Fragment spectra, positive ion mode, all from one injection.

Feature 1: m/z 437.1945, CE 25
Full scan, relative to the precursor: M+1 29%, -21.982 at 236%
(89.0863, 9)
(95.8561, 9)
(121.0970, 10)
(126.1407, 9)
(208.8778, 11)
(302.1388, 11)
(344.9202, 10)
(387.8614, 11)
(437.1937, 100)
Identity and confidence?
Best ion formula, uncertain: C24H30NaO6+. Another ion of the same compound would help confirm this. RT 1272 s.

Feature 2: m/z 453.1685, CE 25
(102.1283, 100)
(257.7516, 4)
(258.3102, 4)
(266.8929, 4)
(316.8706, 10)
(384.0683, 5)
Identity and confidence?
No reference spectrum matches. Formula candidates: C21H29N2O7S+ 0.23. Fragments with one fitting formula: 102.1283 C6H16N+. The spectrum may be mixed. RT 1272 s.

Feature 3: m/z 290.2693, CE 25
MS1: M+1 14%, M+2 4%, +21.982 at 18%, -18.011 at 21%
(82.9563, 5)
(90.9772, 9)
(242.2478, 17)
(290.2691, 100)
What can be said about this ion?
Best ion formula, uncertain: C16H36NO3+. RT 1273 s.

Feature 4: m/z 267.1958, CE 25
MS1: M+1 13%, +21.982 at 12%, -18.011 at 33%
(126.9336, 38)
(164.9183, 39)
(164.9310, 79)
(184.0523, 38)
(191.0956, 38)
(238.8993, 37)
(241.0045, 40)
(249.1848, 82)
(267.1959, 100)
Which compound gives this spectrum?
Best ion formula, uncertain: C16H27O3+. This scan alone may not settle the call. Much of the strong signal is not assigned to this ion. RT 1273 s.

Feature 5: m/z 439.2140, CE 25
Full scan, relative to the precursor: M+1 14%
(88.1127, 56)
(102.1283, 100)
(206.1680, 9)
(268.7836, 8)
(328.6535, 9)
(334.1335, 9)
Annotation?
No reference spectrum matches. No formula scored well. Fragments with one fitting formula: 102.1283 C6H16N+, 88.1127 C5H14N+. RT 1273 s.

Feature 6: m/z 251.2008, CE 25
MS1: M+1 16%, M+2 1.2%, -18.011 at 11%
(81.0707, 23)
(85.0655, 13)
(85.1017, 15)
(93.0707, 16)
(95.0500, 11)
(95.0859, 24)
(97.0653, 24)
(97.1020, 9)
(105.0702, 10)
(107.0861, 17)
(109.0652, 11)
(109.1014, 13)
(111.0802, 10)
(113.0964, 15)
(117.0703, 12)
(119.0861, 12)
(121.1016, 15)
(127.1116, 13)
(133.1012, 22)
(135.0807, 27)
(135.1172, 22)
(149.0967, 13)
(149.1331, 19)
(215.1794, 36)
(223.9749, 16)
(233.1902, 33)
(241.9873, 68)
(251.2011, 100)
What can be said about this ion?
The ion is C16H27O2+. Estimated probability 0.91. RT 1274 s.
Peaks: 81.0707 C6H9+ loss of C10H18O2; 85.0655 C5H9O+ loss of C11H18O; 85.1017 C6H13+ loss of C10H14O2; 93.0707 C7H9+ loss of C9H18O2; 95.0500 C6H7O+ loss of C10H20O; 95.0859 C7H11+ loss of C9H16O2; 97.0653 C6H9O+ loss of C10H18O; 97.1020 C7H13+ loss of C9H14O2; 105.0702 C8H9+ loss of C8H18O2; 107.0861 C8H11+ loss of C8H16O2; 109.0652 C7H9O+ loss of C9H18O; 109.1014 C8H13+ loss of C8H14O2; 111.0802 C7H11O+ loss of C9H16O; 113.0964 C7H13O+ loss of C9H14O; 117.0703 C9H9+ loss of C7H18O2; 119.0861 C9H11+ loss of C7H16O2; 121.1016 C9H13+ loss of C7H14O2; 127.1116 C8H15O+ loss of C8H12O; 133.1012 C10H13+ loss of C6H14O2; 135.0807 C9H11O+ loss of C7H16O; 135.1172 C10H15+ loss of C6H12O2; 149.0967 C10H13O+ loss of C6H14O; 149.1331 C11H17+ loss of C5H10O2; 215.1794 C16H23+ loss of 2 H2O; 233.1902 C16H25O+ loss of H2O; 251.2011 C16H27O2+ precursor

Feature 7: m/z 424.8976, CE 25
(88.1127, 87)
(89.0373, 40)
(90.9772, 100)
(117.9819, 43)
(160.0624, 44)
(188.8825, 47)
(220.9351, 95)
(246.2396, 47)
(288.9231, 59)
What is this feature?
Reads as inorganic or metal-containing ion. This scan alone may not settle the call. Estimated probability 0.78. The spectrum may be mixed. RT 1274 s.

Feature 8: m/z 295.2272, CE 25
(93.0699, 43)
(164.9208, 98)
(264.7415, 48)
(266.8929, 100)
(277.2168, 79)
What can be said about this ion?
Best ion formula, uncertain: C18H31O3+. Much of the strong signal is not assigned to this ion. The spectrum may be mixed. RT 1274 s.

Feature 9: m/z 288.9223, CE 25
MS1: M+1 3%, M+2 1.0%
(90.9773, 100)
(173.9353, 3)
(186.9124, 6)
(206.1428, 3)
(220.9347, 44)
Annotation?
Reads as inorganic or metal-containing ion. Estimated probability 0.65. RT 1275 s.

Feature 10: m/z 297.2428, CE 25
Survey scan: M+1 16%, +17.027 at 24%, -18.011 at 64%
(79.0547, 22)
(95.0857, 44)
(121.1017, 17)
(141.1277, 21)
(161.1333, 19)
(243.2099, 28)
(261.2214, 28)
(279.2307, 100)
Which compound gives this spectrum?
The ion is C18H33O3+. RT 1275 s.

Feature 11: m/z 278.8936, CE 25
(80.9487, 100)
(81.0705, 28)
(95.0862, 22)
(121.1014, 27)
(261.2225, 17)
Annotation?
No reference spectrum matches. No formula scored well. The spectrum may be mixed. RT 1276 s.

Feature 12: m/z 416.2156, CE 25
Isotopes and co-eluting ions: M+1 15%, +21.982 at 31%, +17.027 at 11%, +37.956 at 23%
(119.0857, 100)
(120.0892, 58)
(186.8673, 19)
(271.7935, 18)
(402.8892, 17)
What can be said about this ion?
Best ion formula, uncertain: C24H31O6+. What was isolated is the M+1 isotope of that ion. RT 1277 s.

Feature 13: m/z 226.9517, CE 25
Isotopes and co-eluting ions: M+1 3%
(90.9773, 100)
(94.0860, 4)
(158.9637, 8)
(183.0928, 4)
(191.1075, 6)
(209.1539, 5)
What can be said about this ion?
Likely salt cluster ion: C3HO4F3Na3+. Estimated probability 0.97. RT 1278 s.

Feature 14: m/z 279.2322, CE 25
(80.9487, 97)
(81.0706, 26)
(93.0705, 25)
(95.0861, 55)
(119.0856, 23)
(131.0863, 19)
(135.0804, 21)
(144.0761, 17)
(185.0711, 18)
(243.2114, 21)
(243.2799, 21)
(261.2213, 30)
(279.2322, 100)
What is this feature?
Best ion formula, uncertain: C18H31O2+. Estimated probability 0.75. The spectrum may be mixed. RT 1278 s.
Ranked candidates for C18H30O2 [M+H]+: CC12CCC3C4CCC(O)CC4CCC3C1CCC2O, p=0.08; not listed, p=0.92
Peaks: 81.0706 C6H9+ loss of C12H22O2; 93.0705 C7H9+ loss of C11H22O2; 95.0861 C7H11+ loss of C11H20O2; 119.0856 C9H11+ loss of C9H20O2; 131.0863 C10H11+ loss of C8H20O2; 135.0804 C9H11O+ loss of C9H20O; 243.2114 C18H27+ loss of 2 H2O; 279.2322 C18H31O2+ precursor

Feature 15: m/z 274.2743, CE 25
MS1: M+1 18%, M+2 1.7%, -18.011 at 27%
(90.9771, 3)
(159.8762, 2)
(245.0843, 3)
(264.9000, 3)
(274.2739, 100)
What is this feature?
Best ion formula, uncertain: C16H36NO2+. RT 1279 s.

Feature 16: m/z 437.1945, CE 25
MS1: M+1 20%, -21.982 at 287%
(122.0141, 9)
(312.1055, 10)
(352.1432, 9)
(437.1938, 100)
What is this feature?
Best ion formula, uncertain: C24H30NaO6+. Another ion of the same compound would help confirm this. RT 1279 s.

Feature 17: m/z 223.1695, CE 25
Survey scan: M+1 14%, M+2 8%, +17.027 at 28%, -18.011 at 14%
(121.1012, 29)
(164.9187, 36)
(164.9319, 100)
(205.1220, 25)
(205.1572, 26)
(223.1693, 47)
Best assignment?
Best ion formula, uncertain: C14H23O2+. This scan alone may not settle the call. RT 1279 s.

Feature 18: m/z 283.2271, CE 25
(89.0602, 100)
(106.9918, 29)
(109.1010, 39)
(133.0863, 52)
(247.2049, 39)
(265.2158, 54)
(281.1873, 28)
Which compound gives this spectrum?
Ion C17H31O3+, likely [M+H]+ of C17H30O3; structure open. This scan alone may not settle the call. Estimated probability 0.79. The spectrum may be mixed. RT 1280 s.
Peaks: 109.1010 C8H13+ loss of C9H18O3

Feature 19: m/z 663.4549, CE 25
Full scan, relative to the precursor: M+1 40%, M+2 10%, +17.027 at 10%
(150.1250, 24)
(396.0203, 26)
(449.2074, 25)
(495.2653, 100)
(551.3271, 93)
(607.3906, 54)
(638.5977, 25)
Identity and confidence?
The ion is C42H64O4P+. This scan alone may not settle the call. RT 1280 s.

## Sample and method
MS platform: Thermo Q Exactive Orbitrap
Sample: run type: pooled QC; method: positive ion mode; material: Renal cancer cells (RCC4); sample source: Renal cancer cells (RCC4) Factor Value[Ion; chromatography: Reversed phase; ACQUITY UPLC CSH C18 (150 x 2.1mm,1.7um)
Project: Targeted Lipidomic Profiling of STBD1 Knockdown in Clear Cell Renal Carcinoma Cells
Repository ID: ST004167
